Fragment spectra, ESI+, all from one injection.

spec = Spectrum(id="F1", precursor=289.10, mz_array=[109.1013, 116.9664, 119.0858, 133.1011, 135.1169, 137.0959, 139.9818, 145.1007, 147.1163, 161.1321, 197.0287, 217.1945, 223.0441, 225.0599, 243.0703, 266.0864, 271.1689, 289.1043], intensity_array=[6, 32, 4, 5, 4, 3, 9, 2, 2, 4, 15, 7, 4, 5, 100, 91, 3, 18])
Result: Small ions: 133.1011 C10H13+, 109.1013 C8H13+. Retention 4.1 min.

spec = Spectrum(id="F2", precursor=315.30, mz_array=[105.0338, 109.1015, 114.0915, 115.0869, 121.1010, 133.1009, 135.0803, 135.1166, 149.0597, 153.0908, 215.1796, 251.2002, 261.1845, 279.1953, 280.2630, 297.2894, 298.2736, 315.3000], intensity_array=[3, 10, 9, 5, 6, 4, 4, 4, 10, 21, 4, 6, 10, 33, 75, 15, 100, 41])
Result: Small ions: 114.0915 C6H12NO+, 109.1015 C8H13+. Retention 4.2 min.

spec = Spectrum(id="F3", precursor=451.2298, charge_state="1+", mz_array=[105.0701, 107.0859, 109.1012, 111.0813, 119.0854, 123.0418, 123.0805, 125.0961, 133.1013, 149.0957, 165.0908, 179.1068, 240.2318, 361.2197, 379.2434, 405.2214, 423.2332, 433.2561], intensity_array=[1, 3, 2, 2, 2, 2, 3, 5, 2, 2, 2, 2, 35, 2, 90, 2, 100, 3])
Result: Small ions: 125.0961 C8H13O+. Retention 4.2 min.

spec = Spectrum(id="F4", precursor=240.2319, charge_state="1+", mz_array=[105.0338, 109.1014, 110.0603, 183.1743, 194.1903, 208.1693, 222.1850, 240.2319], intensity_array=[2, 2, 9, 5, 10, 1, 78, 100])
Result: Unassigned. Retention 4.3 min.

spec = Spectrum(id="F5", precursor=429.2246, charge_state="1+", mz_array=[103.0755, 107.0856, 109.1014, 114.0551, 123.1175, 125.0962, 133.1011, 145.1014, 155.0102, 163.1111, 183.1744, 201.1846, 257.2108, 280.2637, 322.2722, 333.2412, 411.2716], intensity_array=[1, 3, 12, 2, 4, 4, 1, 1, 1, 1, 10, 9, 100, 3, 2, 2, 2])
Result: Small ions: 109.1014 C8H13+. Retention 4.4 min.

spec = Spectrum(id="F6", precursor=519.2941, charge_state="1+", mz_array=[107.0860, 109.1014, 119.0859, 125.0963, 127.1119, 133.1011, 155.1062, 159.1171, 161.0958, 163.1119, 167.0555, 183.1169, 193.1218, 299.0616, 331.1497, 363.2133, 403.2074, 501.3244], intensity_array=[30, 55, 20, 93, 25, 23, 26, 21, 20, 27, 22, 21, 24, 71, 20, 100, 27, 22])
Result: Small ions: 163.1119 C11H15O+, 159.1171 C12H15+, 133.1011 C10H13+, 127.1119 C8H15O+, 125.0963 C8H13O+, 119.0859 C9H11+, 109.1014 C8H13+, 107.0860 C8H11+. Retention 4.4 min.

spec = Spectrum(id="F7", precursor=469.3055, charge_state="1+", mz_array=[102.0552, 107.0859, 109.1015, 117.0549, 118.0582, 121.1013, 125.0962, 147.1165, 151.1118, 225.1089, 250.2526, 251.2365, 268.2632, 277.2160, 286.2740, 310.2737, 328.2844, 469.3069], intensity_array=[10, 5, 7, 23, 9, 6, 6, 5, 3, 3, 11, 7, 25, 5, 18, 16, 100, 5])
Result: Small ions: 147.1165 C11H15+, 125.0962 C8H13O+, 117.0549 C5H9O3+, 109.1015 C8H13+, 107.0859 C8H11+, 102.0552 C4H8NO2+. Retention 4.5 min.

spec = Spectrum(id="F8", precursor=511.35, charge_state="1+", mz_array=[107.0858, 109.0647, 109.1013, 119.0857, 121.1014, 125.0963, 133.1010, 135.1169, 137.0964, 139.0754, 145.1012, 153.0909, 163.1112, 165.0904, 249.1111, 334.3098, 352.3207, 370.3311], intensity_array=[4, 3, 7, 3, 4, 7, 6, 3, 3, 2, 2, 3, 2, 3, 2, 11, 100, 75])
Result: Small ions: 133.1010 C10H13+, 125.0963 C8H13O+, 109.1013 C8H13+. Retention 4.5 min.

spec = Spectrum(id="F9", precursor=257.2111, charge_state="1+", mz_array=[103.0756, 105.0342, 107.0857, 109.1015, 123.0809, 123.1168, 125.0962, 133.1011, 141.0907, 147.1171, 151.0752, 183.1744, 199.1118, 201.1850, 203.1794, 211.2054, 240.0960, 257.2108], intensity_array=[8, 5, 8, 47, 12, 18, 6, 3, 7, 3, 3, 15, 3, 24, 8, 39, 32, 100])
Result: Small ions: 125.0962 C8H13O+, 123.1168 C9H15+, 109.1015 C8H13+, 103.0756 C5H11O2+. Retention 4.5 min.

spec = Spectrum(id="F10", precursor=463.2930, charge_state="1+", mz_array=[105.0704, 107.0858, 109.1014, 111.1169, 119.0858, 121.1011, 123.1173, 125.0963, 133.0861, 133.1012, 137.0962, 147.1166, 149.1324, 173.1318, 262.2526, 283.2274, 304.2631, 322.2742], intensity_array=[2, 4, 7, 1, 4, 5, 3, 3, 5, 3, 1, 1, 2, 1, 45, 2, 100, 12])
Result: Small ions: 133.0861 C6H13O3+, 109.1014 C8H13+. Retention 4.6 min.

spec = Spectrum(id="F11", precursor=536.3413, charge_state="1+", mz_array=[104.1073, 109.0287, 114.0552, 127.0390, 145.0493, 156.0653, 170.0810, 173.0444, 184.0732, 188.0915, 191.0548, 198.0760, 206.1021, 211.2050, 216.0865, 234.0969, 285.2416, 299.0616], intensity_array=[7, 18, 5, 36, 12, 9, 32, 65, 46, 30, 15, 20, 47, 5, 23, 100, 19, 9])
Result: Small ions: 127.0390 C6H7O3+, 114.0552 C5H8NO2+, 109.0287 C6H5O2+, 104.1073 C5H14NO+. Retention 4.6 min.

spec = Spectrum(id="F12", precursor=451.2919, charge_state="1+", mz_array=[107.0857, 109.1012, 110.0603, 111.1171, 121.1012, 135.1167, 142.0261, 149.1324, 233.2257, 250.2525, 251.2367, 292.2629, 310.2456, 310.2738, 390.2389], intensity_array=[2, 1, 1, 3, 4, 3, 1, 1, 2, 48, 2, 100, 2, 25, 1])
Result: No confident match or formula. Retention 4.6 min.

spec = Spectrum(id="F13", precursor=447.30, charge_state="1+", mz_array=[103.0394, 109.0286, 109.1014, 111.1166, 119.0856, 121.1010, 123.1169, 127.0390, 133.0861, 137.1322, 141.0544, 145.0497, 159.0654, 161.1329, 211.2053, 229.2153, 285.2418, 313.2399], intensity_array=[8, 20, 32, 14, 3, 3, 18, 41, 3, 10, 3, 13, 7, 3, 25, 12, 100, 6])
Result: Small ions: 137.1322 C10H17+, 127.0390 C6H7O3+, 123.1169 C9H15+, 111.1166 C8H15+, 109.1014 C8H13+, 109.0286 C6H5O2+, 103.0394 C4H7O3+. Retention 4.7 min.

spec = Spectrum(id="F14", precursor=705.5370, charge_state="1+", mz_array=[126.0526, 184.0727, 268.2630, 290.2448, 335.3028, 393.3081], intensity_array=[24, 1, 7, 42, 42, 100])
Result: Unassigned. Retention 4.7 min.

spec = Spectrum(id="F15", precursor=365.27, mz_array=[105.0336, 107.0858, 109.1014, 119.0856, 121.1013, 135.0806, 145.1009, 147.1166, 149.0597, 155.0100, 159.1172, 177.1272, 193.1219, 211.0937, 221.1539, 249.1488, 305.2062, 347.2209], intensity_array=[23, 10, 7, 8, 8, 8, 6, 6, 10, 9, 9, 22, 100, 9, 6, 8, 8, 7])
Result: Small ions: 159.1172 C12H15+, 147.1166 C11H15+, 145.1009 C11H13+, 135.0806 C9H11O+, 119.0856 C9H11+, 109.1014 C8H13+, 107.0858 C8H11+. Retention 4.8 min.

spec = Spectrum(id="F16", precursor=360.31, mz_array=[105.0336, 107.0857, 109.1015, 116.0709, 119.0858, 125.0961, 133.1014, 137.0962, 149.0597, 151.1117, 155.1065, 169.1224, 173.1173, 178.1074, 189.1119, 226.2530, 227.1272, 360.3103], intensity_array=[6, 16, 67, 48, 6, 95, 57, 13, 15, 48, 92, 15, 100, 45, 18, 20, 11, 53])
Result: Small ions: 173.1173 C9H17O3+, 151.1117 C10H15O+, 137.0962 C9H13O+, 133.1014 C10H13+, 125.0961 C8H13O+, 119.0858 C9H11+, 116.0709 C5H10NO2+, 109.1015 C8H13+, 107.0857 C8H11+. Retention 5.0 min.

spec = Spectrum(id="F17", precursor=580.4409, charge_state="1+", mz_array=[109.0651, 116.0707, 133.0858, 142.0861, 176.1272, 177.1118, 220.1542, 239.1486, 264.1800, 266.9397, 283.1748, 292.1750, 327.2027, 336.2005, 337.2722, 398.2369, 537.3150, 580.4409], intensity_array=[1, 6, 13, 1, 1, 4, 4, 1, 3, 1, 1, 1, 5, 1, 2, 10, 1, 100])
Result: Small ions: 116.0707 C5H10NO2+, 109.0651 C7H9O+. Retention 5.1 min.

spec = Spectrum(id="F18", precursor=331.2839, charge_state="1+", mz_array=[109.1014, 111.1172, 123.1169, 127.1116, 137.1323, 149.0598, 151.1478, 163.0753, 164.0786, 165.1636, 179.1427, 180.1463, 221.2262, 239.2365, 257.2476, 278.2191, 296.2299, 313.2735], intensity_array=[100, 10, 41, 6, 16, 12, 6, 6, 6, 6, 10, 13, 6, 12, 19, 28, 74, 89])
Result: Small ions: 123.1169 C9H15+, 111.1172 C8H15+, 109.1014 C8H13+. Retention 5.2 min.

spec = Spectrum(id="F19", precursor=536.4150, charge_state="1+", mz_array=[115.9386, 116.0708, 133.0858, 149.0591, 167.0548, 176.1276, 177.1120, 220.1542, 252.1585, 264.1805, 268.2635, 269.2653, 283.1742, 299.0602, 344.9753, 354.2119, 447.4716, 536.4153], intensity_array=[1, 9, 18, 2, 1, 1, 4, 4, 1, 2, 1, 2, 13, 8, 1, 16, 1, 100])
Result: Small ions: 116.0708 C5H10NO2+. Retention 5.2 min.

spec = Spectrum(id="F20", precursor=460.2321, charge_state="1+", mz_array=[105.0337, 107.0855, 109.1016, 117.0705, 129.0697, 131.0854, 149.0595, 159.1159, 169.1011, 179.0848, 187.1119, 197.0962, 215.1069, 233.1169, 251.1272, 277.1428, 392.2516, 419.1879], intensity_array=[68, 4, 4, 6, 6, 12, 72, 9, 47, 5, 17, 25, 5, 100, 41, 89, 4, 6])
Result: Small ions: 169.1011 C13H13+, 159.1159 C12H15+, 131.0854 C10H11+, 129.0697 C10H9+, 117.0705 C9H9+. Retention 5.2 min.

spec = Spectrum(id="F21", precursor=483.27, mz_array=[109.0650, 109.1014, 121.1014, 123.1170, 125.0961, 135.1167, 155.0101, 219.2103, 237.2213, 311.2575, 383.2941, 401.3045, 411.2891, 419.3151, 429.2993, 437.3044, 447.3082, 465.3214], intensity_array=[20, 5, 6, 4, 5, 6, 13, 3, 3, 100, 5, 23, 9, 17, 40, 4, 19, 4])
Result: Small ions: 135.1167 C10H15+, 125.0961 C8H13O+, 109.1014 C8H13+, 109.0650 C7H9O+. Retention 5.3 min.

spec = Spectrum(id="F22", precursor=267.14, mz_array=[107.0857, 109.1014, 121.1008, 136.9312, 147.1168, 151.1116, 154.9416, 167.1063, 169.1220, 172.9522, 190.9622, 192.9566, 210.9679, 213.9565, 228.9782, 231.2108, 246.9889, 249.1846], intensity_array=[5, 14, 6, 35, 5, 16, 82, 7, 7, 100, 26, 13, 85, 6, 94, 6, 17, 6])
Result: Small ions: 109.1014 C8H13+, 107.0857 C8H11+. Retention 5.3 min.

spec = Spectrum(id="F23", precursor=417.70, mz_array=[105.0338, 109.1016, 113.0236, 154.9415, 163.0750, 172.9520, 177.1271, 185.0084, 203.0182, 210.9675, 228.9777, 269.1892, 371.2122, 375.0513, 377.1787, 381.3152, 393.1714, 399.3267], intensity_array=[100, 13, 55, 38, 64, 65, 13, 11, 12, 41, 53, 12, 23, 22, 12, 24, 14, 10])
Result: Small ions: 113.0236 C5H5O3+, 109.1016 C8H13+. Retention 5.3 min.

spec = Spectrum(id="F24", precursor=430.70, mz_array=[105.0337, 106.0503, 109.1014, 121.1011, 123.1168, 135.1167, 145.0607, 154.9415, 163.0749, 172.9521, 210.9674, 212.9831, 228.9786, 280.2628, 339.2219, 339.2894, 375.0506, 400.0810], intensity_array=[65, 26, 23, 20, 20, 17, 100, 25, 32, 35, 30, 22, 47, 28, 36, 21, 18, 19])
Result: Small ions: 145.0607 C5H9N2O3+, 135.1167 C10H15+, 123.1168 C9H15+, 109.1014 C8H13+, 106.0503 C3H8NO3+. Retention 5.3 min.

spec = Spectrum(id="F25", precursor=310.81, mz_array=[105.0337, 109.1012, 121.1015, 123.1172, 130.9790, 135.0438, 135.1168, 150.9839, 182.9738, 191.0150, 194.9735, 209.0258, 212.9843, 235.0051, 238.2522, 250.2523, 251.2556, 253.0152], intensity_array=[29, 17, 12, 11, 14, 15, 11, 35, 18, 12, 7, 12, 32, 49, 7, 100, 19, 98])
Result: Small ions: 109.1012 C8H13+. Retention 5.5 min.

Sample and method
Listed for the study as a whole: Homo sapiens, Felis catus
Instrument: qExactive
Study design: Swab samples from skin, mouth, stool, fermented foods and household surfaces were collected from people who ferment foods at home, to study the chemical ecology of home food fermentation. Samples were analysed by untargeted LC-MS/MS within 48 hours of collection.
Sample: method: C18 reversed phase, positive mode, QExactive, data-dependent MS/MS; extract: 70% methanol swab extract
Dataset: Fermentation Festival Samples GNPS
Keywords: Fermentation
